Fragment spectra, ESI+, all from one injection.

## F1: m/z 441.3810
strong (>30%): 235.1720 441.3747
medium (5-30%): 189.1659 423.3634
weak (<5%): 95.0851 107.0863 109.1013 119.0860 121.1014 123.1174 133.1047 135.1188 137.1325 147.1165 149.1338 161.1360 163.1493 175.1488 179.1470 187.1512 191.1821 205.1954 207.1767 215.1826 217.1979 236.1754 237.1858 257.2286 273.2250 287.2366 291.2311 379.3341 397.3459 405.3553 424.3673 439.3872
Low-mass fragments fit 149.1338 C11H17+, 121.1014 C9H13+. tR 698 s.

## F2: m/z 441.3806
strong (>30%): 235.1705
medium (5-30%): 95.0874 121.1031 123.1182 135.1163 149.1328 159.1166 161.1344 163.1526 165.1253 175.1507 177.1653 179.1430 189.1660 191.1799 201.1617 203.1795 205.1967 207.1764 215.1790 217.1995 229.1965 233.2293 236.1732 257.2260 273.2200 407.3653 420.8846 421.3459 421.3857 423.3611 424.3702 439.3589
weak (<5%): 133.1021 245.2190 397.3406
Low-mass fragments fit 149.1328 C11H17+, 123.1182 C9H15+. tR 701 s.

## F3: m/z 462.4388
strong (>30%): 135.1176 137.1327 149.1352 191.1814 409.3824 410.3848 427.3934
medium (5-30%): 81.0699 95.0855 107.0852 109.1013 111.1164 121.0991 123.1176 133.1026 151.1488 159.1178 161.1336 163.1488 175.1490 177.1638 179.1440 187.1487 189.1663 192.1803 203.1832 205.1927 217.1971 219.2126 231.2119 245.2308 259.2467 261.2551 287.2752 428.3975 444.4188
Low-mass fragments fit 163.1488 C12H19+, 151.1488 C11H19+, 137.1327 C10H17+, 135.1176 C10H15+, 123.1176 C9H15+, 111.1164 C8H15+. tR 706 s.

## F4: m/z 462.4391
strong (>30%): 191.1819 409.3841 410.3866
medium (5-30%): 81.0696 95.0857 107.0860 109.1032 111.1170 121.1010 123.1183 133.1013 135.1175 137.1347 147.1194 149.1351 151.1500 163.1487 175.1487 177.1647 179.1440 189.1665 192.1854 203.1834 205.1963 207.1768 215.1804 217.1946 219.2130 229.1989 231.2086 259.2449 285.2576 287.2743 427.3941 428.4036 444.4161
Low-mass fragments fit 163.1487 C12H19+, 135.1175 C10H15+, 123.1183 C9H15+, 111.1170 C8H15+, 107.0860 C8H11+. tR 707 s.

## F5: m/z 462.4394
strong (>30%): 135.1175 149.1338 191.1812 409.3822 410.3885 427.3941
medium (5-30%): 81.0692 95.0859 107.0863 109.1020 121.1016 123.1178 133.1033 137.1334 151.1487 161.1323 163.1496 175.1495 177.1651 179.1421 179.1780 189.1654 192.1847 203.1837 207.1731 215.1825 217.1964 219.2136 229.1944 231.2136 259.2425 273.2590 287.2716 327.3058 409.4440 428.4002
Low-mass fragments fit 163.1496 C12H19+, 151.1487 C11H19+, 149.1338 C11H17+, 137.1334 C10H17+, 135.1175 C10H15+, 123.1178 C9H15+, 121.1016 C9H13+, 109.1020 C8H13+, 107.0863 C8H11+, 95.0859 C7H11+. tR 707 s.

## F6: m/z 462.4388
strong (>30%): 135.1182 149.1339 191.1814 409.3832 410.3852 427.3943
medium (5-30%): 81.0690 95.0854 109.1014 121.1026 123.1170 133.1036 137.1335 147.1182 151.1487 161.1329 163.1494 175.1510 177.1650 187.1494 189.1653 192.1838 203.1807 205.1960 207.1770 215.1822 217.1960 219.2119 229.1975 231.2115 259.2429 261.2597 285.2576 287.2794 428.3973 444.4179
Low-mass fragments fit 163.1494 C12H19+, 151.1487 C11H19+, 149.1339 C11H17+, 137.1335 C10H17+, 135.1182 C10H15+, 121.1026 C9H13+. tR 708 s.

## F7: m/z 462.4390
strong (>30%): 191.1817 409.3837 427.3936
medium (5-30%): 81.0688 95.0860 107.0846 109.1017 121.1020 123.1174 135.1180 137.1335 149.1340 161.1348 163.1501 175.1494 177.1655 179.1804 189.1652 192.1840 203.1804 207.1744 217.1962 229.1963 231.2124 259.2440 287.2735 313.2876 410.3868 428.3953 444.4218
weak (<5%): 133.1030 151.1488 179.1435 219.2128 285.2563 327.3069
Low-mass fragments fit 149.1340 C11H17+, 137.1335 C10H17+, 135.1180 C10H15+, 123.1174 C9H15+, 121.1020 C9H13+, 109.1017 C8H13+, 95.0860 C7H11+. tR 709 s.

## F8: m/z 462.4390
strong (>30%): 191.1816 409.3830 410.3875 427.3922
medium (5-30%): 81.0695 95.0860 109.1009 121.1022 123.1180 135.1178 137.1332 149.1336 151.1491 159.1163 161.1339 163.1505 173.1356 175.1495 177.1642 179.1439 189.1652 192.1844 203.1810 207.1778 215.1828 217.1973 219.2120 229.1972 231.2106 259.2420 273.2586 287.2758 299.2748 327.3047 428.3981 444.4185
Low-mass fragments fit 151.1491 C11H19+, 149.1336 C11H17+, 137.1332 C10H17+, 135.1178 C10H15+, 123.1180 C9H15+, 121.1022 C9H13+, 95.0860 C7H11+. tR 709 s.

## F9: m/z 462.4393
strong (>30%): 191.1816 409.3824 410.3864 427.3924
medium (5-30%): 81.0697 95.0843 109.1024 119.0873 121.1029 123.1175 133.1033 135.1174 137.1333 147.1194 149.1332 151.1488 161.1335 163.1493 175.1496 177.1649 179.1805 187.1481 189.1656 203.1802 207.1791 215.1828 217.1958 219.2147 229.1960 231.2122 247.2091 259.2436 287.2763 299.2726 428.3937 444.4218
Low-mass fragments fit 163.1493 C12H19+, 151.1488 C11H19+, 149.1332 C11H17+, 137.1333 C10H17+, 135.1174 C10H15+, 123.1175 C9H15+, 109.1024 C8H13+. tR 710 s.

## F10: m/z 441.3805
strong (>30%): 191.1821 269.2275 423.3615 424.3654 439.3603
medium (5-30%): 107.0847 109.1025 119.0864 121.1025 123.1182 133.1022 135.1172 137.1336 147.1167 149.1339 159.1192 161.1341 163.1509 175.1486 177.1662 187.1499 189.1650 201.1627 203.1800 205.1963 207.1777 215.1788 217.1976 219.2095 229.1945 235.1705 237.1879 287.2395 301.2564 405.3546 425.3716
Low-mass fragments fit 149.1339 C11H17+, 137.1336 C10H17+, 135.1172 C10H15+, 123.1182 C9H15+, 121.1025 C9H13+, 109.1025 C8H13+. tR 711 s.

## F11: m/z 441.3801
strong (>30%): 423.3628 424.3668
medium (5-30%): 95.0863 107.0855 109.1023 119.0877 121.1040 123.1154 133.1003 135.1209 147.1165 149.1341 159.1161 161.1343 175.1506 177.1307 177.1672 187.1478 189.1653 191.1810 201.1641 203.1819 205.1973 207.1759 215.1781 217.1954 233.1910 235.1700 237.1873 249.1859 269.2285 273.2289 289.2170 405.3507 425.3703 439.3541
Low-mass fragments fit 149.1341 C11H17+, 109.1023 C8H13+, 95.0863 C7H11+. tR 712 s.

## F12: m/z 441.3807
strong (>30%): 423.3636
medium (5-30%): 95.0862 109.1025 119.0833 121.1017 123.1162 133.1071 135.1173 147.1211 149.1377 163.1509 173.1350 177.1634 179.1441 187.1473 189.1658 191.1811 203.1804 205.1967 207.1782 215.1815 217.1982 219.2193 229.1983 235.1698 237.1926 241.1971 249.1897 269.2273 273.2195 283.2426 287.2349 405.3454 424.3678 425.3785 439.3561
Low-mass fragments fit 149.1377 C5H17N4O+, 135.1173 C10H15+, 121.1017 C9H13+, 109.1025 C8H13+, 95.0862 C7H11+. tR 713 s.

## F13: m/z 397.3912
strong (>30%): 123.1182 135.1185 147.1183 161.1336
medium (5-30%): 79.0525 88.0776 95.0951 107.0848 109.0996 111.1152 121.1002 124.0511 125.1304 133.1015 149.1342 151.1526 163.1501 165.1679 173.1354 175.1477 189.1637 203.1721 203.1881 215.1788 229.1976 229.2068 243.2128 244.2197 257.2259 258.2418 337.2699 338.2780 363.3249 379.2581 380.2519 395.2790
Low-mass fragments fit 125.1304 C9H17+, 123.1182 C9H15+, 111.1152 C8H15+. Formula candidates: C23H49N4O+ (54% of fragment height). tR 715 s.

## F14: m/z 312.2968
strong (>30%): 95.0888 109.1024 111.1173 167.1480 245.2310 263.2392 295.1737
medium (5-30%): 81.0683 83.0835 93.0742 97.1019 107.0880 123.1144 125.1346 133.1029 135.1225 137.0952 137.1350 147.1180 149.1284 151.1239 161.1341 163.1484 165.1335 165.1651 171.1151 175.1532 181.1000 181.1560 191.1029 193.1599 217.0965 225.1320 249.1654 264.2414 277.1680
Low-mass fragments fit 111.1173 C8H15+, 109.1024 C8H13+, 97.1019 C7H13+, 83.0835 C6H11+. tR 720 s.

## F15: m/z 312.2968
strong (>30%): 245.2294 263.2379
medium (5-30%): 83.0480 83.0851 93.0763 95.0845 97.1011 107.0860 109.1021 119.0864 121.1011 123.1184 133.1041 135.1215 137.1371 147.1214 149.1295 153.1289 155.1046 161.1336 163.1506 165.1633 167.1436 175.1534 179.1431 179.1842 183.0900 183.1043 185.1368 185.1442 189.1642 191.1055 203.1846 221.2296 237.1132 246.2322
Low-mass fragments fit 109.1021 C8H13+, 107.0860 C8H11+, 97.1011 C7H13+, 83.0851 C6H11+. tR 722 s.

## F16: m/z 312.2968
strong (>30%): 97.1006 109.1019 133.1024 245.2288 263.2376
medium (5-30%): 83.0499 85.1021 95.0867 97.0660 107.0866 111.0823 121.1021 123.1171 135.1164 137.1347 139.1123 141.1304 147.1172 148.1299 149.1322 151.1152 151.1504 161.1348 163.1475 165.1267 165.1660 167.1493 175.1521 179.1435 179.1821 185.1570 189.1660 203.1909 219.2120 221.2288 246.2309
Low-mass fragments fit 109.1019 C8H13+, 107.0866 C8H11+, 97.1006 C7H13+, 95.0867 C7H11+, 85.1021 C6H13+. tR 723 s.

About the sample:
Source: Euphorbia myrsinites
MS platform: Maxis II q-TOF
Preparation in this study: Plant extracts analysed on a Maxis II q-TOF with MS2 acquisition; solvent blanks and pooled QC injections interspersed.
Run details: material: stem
Study: Various plant parts
